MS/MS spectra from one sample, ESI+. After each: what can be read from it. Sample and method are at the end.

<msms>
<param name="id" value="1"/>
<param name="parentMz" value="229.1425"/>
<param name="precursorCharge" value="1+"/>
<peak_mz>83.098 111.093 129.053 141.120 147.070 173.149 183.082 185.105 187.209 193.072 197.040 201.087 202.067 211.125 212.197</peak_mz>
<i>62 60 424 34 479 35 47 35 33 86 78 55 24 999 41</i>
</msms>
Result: Ion formula probably C12H21O4+. This scan alone may not settle the call. Much of the strong signal is not assigned to this ion. Retention time: 635 s.

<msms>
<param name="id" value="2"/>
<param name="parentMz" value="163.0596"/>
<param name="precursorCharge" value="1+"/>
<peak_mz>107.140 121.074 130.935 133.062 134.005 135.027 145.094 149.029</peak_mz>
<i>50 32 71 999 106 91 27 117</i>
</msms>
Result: Ion formula probably C6H11O5+. This scan alone may not settle the call. Much of the strong signal is not assigned to this ion. Retention time: 636 s.

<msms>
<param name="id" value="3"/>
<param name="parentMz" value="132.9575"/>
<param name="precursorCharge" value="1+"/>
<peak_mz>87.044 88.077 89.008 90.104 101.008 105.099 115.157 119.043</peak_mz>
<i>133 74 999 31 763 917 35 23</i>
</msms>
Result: Likely inorganic or metal-containing ion. This scan alone may not settle the call. Retention time: 636 s.

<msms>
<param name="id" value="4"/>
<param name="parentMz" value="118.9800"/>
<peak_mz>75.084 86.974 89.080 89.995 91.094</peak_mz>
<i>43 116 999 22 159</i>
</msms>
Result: Likely inorganic or metal-containing ion. This scan alone may not settle the call. Retention time: 636 s.

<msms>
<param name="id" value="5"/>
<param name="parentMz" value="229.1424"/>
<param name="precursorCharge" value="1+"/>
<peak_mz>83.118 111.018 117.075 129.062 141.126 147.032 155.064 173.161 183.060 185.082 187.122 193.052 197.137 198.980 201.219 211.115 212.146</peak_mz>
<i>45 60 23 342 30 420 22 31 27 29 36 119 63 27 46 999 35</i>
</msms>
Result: Ion formula probably C12H21O4+. This scan alone may not settle the call. Much of the strong signal is not assigned to this ion. Retention time: 636 s.

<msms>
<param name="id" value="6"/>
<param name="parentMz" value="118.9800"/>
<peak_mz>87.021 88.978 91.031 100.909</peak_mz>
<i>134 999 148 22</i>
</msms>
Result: Likely inorganic or metal-containing ion. This scan alone may not settle the call. Retention time: 637 s.

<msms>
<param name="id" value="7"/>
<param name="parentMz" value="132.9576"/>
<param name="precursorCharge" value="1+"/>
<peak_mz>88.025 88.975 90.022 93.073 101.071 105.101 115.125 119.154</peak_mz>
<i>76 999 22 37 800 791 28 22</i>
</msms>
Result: Likely inorganic or metal-containing ion. This scan alone may not settle the call. Retention time: 637 s.

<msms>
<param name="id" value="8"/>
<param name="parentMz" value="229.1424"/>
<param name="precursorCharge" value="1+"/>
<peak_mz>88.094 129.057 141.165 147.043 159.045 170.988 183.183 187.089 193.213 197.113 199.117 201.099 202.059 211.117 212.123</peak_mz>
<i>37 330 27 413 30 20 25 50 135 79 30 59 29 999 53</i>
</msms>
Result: Ion formula probably C12H21O4+. This scan alone may not settle the call. Much of the strong signal is not assigned to this ion. Retention time: 637 s.

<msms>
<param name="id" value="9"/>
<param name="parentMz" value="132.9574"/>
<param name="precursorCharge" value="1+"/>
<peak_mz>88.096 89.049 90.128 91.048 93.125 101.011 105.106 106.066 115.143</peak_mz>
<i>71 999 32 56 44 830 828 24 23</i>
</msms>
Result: Likely inorganic or metal-containing ion. This scan alone may not settle the call. Retention time: 638 s.

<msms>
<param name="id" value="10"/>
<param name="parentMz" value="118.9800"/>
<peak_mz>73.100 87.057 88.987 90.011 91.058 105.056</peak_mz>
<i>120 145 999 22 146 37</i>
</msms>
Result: Likely inorganic or metal-containing ion. This scan alone may not settle the call. Retention time: 638 s.

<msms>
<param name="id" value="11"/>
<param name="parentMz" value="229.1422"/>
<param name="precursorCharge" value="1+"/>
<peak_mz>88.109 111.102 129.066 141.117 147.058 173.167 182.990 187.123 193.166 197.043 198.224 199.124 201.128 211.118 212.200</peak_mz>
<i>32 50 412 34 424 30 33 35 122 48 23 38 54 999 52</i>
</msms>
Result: Ion formula probably C12H21O4+. This scan alone may not settle the call. Much of the strong signal is not assigned to this ion. Retention time: 638 s.

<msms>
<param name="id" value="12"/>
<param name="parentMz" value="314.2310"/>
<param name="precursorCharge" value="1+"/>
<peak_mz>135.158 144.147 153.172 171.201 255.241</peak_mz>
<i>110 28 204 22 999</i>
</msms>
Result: Ion formula probably C17H32NO4+. This scan alone may not settle the call. Much of the strong signal is not assigned to this ion. Retention time: 639 s.

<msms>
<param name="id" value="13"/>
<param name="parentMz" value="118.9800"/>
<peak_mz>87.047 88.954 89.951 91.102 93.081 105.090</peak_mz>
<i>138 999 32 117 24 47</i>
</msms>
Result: Likely inorganic or metal-containing ion. This scan alone may not settle the call. Retention time: 639 s.

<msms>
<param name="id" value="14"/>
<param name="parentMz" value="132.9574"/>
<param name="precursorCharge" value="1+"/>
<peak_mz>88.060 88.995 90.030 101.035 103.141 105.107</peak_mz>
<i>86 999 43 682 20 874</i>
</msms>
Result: Likely inorganic or metal-containing ion. This scan alone may not settle the call. Retention time: 639 s.

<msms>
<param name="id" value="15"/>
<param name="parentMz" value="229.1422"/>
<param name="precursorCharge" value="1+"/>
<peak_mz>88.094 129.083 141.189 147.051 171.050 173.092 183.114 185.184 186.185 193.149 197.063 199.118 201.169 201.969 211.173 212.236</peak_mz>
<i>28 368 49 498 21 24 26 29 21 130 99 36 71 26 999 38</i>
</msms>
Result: Ion formula probably C12H21O4+. This scan alone may not settle the call. Much of the strong signal is not assigned to this ion. Retention time: 639 s.

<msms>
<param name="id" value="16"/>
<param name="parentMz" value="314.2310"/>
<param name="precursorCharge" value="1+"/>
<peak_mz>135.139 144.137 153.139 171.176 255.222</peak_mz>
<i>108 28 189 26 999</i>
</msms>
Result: Ion formula probably C17H32NO4+. This scan alone may not settle the call. Much of the strong signal is not assigned to this ion. Retention time: 640 s.

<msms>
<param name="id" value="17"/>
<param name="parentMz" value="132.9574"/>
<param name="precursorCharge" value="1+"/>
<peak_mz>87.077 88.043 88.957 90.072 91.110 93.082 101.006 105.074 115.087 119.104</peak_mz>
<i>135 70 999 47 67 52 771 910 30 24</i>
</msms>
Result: Likely inorganic or metal-containing ion. This scan alone may not settle the call. Retention time: 640 s.

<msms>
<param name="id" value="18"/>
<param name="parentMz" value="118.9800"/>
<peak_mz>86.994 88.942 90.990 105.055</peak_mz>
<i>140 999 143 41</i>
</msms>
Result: Likely inorganic or metal-containing ion. This scan alone may not settle the call. Retention time: 640 s.

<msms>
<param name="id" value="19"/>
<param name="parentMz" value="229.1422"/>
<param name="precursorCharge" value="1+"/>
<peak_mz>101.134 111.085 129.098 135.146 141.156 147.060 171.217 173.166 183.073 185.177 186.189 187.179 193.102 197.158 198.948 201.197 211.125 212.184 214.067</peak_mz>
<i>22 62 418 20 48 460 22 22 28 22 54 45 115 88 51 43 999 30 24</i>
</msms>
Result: Ion formula probably C12H21O4+. This scan alone may not settle the call. Much of the strong signal is not assigned to this ion. Retention time: 640 s.

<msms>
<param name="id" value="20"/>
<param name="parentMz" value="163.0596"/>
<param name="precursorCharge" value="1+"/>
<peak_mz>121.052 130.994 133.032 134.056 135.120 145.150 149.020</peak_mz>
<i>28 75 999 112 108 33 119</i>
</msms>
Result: Ion formula probably C6H11O5+. This scan alone may not settle the call. Much of the strong signal is not assigned to this ion. Retention time: 641 s.

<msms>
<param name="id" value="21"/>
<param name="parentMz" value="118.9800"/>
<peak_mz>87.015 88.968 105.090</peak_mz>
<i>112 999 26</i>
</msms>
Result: Likely inorganic or metal-containing ion. This scan alone may not settle the call. Retention time: 641 s.

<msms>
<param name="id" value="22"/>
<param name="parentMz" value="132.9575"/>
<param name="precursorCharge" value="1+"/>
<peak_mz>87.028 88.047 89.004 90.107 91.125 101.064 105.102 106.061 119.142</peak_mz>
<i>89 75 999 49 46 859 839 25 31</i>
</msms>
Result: Likely inorganic or metal-containing ion. This scan alone may not settle the call. Retention time: 641 s.

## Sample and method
Organism or sample type: Homo sapiens
Instrument: LTQ Orbitrap Velos (Thermo Scientific)
Preparation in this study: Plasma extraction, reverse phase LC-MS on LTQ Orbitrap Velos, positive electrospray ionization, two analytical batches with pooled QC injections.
Sample metadata: material: maternal plasma
Title: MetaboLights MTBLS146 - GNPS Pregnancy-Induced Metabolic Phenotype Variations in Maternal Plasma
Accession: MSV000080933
